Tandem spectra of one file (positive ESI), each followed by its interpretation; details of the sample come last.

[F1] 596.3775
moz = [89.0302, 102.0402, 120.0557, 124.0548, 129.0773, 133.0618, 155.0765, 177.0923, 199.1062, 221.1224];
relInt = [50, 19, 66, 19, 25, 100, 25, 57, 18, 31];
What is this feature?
Not annotated. Eluted at 3.6 min.

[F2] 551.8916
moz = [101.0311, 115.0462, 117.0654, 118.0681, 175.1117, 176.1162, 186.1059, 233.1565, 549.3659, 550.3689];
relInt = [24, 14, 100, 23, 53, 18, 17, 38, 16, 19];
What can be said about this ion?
By mass alone: 117.0654 C4H9N2O2+. Eluted at 5.9 min.

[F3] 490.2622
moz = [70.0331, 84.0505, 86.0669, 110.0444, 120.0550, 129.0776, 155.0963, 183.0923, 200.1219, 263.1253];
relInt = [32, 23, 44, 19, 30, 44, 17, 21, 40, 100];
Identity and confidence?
By mass alone: 120.0550 C6H6N3+. Eluted at 3.1 min.

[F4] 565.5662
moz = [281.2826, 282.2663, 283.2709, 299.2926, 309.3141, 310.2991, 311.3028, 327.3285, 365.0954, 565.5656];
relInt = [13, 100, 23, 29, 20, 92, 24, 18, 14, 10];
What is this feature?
Formula candidates: C36H73N2O2+ (47% of fragment height). Eluted at 7.3 min.

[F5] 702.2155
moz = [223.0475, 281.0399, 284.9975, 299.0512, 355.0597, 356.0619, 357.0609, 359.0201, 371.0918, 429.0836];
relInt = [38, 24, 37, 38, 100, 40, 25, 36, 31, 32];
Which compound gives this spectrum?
Formula candidates: C32H36N3O15+ (97% of fragment height). Eluted at 6.9 min.

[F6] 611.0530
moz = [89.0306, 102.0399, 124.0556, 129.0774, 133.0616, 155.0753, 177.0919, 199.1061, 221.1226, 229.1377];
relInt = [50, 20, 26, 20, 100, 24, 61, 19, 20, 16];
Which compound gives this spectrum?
No confident match or formula. Eluted at 3.6 min.

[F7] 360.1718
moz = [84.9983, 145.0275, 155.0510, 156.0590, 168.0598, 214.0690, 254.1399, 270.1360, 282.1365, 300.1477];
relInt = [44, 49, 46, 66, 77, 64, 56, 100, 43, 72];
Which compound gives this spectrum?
No confident match or formula. Eluted at 3.9 min.

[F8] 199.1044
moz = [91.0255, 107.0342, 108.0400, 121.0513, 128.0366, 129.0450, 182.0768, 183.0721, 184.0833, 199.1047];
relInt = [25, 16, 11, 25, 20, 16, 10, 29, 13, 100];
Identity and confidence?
Neutral losses: NH3 to 182.0768, C3H9NO2 to 108.0400. Eluted at 3.9 min.

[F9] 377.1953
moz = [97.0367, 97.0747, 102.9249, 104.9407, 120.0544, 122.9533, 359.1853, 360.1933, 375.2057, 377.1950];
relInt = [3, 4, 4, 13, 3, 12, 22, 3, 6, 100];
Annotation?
Neutral losses: H2O to 359.1853. Eluted at 4.2 min.

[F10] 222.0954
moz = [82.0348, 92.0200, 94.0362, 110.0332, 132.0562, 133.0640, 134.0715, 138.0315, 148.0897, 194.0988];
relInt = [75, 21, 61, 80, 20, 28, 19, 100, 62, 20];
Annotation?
Unassigned. Eluted at 3.3 min.

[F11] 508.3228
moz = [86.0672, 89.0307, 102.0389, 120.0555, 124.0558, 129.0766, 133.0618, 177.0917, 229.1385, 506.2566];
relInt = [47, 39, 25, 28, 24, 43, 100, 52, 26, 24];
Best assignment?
By mass alone: 120.0555 C6H6N3+. Eluted at 3.5 min.

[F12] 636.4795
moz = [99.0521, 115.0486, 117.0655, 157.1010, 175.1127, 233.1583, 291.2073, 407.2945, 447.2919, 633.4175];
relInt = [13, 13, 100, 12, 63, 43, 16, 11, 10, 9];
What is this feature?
By mass alone: 157.1010 C12H13+, 117.0655 C4H9N2O2+. Eluted at 6.3 min.

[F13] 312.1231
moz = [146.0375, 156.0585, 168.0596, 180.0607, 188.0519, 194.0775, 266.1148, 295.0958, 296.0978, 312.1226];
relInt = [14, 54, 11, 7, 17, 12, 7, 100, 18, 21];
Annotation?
Formula candidates: C10H22N3O6S+ (62% of fragment height). Neutral losses: NH3 to 295.0958. Eluted at 3.4 min.

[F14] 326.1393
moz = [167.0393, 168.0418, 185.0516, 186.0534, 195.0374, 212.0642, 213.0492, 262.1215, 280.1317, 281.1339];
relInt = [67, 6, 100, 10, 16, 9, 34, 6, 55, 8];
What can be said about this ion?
Ion C19H20NO4+, likely [M+H]+ of C19H19NO4; structure open. Much of the strong signal is not assigned to this ion. Eluted at 4.6 min.

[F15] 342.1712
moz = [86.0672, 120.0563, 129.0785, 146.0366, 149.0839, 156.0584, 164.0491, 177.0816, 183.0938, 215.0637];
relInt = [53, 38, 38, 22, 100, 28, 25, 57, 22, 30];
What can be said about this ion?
No annotation. Eluted at 3.4 min.

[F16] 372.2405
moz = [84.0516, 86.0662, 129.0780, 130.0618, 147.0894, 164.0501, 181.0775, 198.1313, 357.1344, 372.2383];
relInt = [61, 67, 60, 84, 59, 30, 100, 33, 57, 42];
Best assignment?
No annotation. Eluted at 3.3 min.

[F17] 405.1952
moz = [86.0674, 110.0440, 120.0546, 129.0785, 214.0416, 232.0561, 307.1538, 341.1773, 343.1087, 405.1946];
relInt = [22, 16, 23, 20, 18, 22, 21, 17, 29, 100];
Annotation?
Neutral losses: CH2O2 + H2O to 341.1773. Eluted at 3.5 min.

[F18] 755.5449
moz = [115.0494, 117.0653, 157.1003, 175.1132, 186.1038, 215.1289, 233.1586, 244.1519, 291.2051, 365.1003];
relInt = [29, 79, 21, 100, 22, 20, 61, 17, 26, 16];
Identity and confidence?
By mass alone: 157.1003 C12H13+, 117.0653 C4H9N2O2+, 115.0494 C4H7N2O2+. Eluted at 6.9 min.

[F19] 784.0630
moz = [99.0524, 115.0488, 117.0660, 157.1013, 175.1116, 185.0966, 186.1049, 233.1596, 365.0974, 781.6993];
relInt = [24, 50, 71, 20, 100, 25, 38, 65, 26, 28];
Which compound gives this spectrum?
By mass alone: 157.1013 C12H13+, 117.0660 C4H9N2O2+. Eluted at 7.0 min.

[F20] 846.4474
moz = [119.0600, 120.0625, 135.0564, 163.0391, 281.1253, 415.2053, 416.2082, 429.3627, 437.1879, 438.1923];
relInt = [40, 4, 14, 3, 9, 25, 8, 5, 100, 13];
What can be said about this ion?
Best ion formula, uncertain: C48H64NO12+. Another ion of the same compound would help confirm this. Confidence 0.70. Eluted at 4.6 min.
Peaks:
  415.2053 = C31H27O+
  437.1879 = C33H25O+

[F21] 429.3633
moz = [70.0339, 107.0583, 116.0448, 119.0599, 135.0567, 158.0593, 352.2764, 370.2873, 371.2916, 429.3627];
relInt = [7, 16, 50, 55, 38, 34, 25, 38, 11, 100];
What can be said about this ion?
By mass alone: 119.0599 C7H7N2+. Eluted at 4.6 min.

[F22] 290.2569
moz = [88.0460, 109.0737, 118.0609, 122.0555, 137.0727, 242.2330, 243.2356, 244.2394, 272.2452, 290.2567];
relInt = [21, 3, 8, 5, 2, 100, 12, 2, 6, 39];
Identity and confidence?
No annotation. Eluted at 4.3 min.

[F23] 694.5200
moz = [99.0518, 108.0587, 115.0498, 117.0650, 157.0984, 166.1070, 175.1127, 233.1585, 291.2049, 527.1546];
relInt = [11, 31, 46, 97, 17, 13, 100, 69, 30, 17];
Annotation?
By mass alone: 117.0650 C4H9N2O2+, 115.0498 C4H7N2O2+. Eluted at 6.6 min.

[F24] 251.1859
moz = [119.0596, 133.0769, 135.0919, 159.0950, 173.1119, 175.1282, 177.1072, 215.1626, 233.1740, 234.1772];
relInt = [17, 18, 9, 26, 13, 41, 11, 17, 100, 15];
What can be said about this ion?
Neutral losses: H2O to 233.1740. By mass alone: 135.0919 C8H11N2+, 119.0596 C7H7N2+. Eluted at 4.4 min.

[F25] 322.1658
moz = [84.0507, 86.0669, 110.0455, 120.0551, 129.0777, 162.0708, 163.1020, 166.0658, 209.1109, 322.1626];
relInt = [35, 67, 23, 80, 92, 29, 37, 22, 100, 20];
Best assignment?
By mass alone: 120.0551 C6H6N3+. Eluted at 3.3 min.

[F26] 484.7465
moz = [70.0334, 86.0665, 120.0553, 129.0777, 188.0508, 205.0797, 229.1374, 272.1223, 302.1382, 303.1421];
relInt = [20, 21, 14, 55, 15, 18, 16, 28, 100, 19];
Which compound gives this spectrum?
By mass alone: 120.0553 C6H6N3+. Eluted at 3.0 min.

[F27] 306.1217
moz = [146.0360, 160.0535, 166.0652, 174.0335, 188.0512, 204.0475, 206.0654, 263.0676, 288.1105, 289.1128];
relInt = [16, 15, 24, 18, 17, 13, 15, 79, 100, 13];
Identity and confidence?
Formula candidates: C11H21N3O5P+ (62% of fragment height). Neutral losses: H2O to 288.1105. Eluted at 3.5 min.

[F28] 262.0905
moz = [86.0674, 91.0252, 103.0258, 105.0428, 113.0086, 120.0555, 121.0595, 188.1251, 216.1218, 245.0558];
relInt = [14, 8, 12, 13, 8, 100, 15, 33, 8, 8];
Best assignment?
Best ion formula, uncertain: C12H10F2N5+. Confidence 0.51. Eluted at 3.3 min.
Peaks:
  120.0555 = C6H6N3+ (C6H4F2N2 lost)

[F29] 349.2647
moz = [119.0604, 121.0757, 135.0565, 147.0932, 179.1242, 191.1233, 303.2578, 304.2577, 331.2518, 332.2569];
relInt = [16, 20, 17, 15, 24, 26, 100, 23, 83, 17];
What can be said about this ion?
Neutral losses: CH2O2 to 303.2578. By mass alone: 121.0757 C7H9N2+, 119.0604 C7H7N2+. Eluted at 4.8 min.

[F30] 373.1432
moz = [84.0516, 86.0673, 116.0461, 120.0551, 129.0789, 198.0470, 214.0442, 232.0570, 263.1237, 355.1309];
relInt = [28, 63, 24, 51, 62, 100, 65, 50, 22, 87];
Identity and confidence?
Neutral losses: H2O to 355.1309. By mass alone: 120.0551 C6H6N3+. Eluted at 3.5 min.

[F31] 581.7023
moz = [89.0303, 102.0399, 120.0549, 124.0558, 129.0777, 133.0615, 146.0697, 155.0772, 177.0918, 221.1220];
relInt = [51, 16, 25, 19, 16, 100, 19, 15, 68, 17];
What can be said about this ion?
By mass alone: 120.0549 C6H6N3+. Eluted at 3.6 min.

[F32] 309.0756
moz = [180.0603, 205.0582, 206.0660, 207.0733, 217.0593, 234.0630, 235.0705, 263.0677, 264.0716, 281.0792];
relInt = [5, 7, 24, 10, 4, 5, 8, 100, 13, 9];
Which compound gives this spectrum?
Best ion formula, uncertain: C18H13O5+. This scan alone may not settle the call. Eluted at 3.5 min.

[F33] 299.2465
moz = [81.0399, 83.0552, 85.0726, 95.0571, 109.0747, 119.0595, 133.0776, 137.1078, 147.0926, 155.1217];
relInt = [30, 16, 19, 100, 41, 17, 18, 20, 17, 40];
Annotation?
By mass alone: 137.1078 C8H13N2+, 119.0595 C7H7N2+. Eluted at 5.6 min.

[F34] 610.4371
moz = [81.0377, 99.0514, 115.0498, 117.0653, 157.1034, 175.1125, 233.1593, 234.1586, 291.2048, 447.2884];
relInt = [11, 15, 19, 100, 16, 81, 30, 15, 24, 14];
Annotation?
By mass alone: 117.0653 C4H9N2O2+, 115.0498 C4H7N2O2+. Eluted at 6.2 min.

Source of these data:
Mass spectrometer: impact HD
Study design: Amycolatopsis sp. AA4 was grown on ISP2 agar and extracted to profile its metabolites by LC-MS/MS. Culture extracts are run alongside uninoculated medium controls, analysis blanks and pooled QC samples.
Run type: medium control
Medium: ISP2 agar
Method: C18 reversed phase, positive ESI, Q-TOF (impact HD)
Extract: 50% methanol in water
Study: Amycolatopsis sp AA4 - small dataset
Tags: Amycolatopsis, Actinobacteria
Accession: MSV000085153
